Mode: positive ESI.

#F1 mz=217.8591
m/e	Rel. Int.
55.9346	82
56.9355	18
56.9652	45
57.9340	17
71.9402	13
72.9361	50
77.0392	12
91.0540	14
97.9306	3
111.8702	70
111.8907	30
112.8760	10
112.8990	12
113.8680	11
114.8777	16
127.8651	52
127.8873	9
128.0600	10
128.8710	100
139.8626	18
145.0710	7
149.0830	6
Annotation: Reads as inorganic or metal-containing ion. Confidence 0.80. Elutes at 15.3 min.

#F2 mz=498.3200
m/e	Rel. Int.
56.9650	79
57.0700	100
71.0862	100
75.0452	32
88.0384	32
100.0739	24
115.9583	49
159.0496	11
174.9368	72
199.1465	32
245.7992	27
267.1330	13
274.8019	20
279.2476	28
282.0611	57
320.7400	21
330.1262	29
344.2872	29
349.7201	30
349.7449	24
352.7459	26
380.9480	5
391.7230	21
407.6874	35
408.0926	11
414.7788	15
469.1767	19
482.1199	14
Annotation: Best ion formula, uncertain: C23H49NO8P+. This scan alone may not settle the call. Much of the strong signal is not assigned to this ion. Elutes at 15.2 min.

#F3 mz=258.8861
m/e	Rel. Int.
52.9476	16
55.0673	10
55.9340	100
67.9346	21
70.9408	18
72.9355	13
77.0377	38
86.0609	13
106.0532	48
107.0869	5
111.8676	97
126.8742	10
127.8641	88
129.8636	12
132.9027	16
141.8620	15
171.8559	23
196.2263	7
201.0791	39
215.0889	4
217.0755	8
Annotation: Reads as inorganic or metal-containing ion. Confidence 0.65. Elutes at 15.2 min.

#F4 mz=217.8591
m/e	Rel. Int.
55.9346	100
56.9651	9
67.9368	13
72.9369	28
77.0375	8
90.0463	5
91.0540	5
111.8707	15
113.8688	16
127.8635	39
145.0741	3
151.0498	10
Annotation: Reads as inorganic or metal-containing ion. Confidence 0.80. Elutes at 15.2 min.

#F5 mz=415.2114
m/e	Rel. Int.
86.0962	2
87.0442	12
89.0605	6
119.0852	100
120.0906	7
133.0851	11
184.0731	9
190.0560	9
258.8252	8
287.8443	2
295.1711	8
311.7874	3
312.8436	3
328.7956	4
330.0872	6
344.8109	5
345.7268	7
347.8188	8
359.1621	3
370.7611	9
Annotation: Best ion formula, uncertain: C24H31O6+. Confidence 0.74. Elutes at 15.2 min.
Peak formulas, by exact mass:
87.0442 C4H7O2+
119.0852 C9H11+

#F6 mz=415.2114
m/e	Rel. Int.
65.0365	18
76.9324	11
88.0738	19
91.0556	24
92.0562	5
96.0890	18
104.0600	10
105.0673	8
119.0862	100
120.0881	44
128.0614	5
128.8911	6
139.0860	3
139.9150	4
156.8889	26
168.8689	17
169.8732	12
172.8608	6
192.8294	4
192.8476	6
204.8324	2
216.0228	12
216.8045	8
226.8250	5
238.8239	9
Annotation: The ion is C24H31O6+. This scan alone may not settle the call. Much of the strong signal is not assigned to this ion. Elutes at 15.3 min.

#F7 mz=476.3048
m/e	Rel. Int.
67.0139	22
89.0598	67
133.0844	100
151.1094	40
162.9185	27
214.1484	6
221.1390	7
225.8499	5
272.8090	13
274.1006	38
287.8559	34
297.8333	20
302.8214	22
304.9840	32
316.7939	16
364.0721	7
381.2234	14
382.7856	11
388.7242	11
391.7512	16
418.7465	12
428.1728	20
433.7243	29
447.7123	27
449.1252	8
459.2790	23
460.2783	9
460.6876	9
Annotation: Best ion formula, uncertain: C20H46NO11+. Much of the strong signal is not assigned to this ion. Elutes at 15.3 min.

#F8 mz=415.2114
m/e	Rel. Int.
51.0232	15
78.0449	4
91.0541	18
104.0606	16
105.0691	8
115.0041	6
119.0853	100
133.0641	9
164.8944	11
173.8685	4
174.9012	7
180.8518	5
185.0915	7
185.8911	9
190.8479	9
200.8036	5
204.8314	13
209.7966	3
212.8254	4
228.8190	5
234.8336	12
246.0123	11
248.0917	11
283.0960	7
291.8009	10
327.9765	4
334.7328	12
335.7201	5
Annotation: Best ion formula, uncertain: C24H31O6+. Confidence 0.85. Elutes at 15.2 min.
Peak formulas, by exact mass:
51.0232 C4H3+
91.0541 C7H7+
105.0691 C8H9+
119.0853 C9H11+
133.0641 C9H9O+
283.0960 C17H15O4+
Candidates, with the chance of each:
Schizandrin, COc1cc2c(c(OC)c1OC)-c1c(cc(OC)c(OC)c1OC)CC(C)(O)C(C)C2 as [M+H-H2O]+ 0.09
Dimethyldibenzylidene sorbitol, Cc1ccc(C2OC3COC(c4ccc(C)c(C)c4)OC3C(C(O)CO)O2)cc1C as [M+H]+ 0.08
CCc1ccc(C2OC3COC(c4ccc(CC)cc4)OC3C(C(O)CO)O2)cc1 as [M+H]+ 0.04
other 0.79

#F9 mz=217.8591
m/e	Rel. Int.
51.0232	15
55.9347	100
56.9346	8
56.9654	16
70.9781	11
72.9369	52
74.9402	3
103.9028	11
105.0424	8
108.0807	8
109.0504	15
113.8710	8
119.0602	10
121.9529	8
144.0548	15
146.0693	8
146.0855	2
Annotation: Reads as inorganic or metal-containing ion. Confidence 0.65. Elutes at 15.3 min.

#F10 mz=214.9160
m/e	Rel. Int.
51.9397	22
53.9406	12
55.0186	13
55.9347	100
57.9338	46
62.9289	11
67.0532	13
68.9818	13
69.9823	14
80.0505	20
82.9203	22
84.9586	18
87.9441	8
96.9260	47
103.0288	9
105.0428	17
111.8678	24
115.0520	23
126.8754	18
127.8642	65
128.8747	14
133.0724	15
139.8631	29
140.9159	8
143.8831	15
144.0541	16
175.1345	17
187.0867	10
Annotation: Reads as inorganic or metal-containing ion. Confidence 0.65. Elutes at 15.2 min.

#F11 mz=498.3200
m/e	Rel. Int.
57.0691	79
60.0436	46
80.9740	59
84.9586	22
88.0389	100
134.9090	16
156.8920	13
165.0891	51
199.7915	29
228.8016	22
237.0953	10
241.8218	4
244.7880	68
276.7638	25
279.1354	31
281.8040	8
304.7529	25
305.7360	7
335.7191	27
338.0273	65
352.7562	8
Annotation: Best ion formula, uncertain: C23H49NO8P+. This scan alone may not settle the call. Elutes at 15.2 min.

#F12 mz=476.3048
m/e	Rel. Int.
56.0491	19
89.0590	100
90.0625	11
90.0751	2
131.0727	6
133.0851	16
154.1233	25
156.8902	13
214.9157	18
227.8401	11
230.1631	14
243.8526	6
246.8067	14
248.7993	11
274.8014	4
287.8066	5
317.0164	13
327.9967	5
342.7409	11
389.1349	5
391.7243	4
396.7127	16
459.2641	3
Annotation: The ion is C20H46NO11+. This scan alone may not settle the call. Confidence 0.95. Elutes at 15.3 min.
Peak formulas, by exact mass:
89.0590 C4H9O2+
133.0851 C6H13O3+
154.1233 C9H16NO+

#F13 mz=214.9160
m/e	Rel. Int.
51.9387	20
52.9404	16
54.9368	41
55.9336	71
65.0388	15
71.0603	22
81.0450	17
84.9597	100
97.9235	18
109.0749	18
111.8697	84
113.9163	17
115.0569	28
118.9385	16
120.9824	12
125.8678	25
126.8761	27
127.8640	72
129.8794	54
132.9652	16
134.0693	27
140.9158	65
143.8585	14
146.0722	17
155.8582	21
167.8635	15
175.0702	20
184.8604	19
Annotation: Reads as inorganic or metal-containing ion. Confidence 0.65. Elutes at 15.2 min.

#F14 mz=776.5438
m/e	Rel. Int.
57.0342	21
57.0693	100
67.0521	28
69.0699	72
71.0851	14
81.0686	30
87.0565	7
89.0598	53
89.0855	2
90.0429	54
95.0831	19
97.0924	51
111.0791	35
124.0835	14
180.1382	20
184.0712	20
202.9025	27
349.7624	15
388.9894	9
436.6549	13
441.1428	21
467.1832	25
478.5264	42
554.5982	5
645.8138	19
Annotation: Best ion formula, uncertain: C41H79NO10P+. Elutes at 15.2 min.

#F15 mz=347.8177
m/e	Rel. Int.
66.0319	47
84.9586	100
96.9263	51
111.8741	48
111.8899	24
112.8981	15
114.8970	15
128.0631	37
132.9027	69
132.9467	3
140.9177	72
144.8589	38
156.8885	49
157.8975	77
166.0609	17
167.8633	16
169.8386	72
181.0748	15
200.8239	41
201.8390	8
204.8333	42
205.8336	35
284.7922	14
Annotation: Reads as inorganic or metal-containing ion. Confidence 0.65. Elutes at 15.3 min.

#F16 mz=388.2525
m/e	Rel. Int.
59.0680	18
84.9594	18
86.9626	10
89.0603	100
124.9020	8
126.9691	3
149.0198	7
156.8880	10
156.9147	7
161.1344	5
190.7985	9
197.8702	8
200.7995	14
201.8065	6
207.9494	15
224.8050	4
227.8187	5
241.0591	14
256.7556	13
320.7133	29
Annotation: Best ion formula, uncertain: C16H38NO9+. This scan alone may not settle the call. Much of the strong signal is not assigned to this ion. Elutes at 15.2 min.

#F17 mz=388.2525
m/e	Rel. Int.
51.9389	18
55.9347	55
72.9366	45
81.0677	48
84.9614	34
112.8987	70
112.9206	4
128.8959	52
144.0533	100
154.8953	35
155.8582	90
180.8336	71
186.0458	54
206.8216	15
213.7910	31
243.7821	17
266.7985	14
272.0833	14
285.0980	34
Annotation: Best ion formula, uncertain: C16H38NO9+. This scan alone may not settle the call. Much of the strong signal is not assigned to this ion. Elutes at 15.2 min.

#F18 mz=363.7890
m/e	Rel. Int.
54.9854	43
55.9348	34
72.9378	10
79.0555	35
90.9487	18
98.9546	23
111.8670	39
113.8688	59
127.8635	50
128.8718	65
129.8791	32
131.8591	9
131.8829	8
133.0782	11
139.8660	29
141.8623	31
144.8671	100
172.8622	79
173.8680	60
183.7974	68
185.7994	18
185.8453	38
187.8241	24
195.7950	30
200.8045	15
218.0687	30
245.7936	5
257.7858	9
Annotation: Reads as inorganic or metal-containing ion. Confidence 0.65. Elutes at 15.3 min.

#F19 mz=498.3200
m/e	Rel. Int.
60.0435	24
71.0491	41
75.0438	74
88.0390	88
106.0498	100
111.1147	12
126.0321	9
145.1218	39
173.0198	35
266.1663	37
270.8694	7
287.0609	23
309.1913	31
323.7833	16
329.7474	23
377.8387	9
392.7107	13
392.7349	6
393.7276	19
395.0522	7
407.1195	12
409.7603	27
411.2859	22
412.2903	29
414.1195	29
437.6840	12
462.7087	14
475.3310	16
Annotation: A weak lead: LPS O-17:0, C23H48NO8P, [M+H]+. Confidence 0.54. Elutes at 15.2 min.
Peak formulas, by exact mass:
60.0435 C2H6NO+
71.0491 C4H7O+
75.0438 C3H7O2+
88.0390 C3H6NO2+
106.0498 C3H8NO3+
126.0321 C2H9NO3P+
145.1218 C8H17O2+
411.2859 C20H44O6P+

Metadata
Organism or sample type: Tunicata
Mass spectrometer: 6545 Q-TOF LC/MS
Preparation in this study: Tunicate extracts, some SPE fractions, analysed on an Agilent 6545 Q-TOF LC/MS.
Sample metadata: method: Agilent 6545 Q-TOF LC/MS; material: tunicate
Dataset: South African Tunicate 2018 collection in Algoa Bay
